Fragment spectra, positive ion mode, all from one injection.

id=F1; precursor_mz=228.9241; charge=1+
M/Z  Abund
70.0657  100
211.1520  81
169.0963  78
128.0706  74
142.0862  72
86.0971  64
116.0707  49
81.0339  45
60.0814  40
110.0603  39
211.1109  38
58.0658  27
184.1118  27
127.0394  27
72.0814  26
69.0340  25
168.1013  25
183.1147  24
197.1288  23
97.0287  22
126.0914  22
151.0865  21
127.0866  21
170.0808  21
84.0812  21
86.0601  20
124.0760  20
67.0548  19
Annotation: No confident formula. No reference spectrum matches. It comes off at 0.6 min.

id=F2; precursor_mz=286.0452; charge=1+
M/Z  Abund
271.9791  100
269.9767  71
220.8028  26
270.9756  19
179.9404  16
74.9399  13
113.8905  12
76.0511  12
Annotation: Likely inorganic or metal-containing ion. This scan alone may not settle the call. Confidence 0.78. It comes off at 0.1 min.

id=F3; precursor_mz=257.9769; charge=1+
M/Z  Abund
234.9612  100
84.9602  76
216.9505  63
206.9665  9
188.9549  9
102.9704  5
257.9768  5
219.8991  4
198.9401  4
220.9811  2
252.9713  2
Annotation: Likely inorganic or metal-containing ion. Confidence 0.80. It comes off at 0.6 min.

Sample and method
Source given for the study: environmental samples
MS platform: Q Exactive HF
Preparation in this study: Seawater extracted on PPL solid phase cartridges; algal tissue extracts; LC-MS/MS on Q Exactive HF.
Extract: PPL solid phase extraction
Water position: Mid_water
Material: seawater dissolved organic matter
Setting: kelp forest site 2
Data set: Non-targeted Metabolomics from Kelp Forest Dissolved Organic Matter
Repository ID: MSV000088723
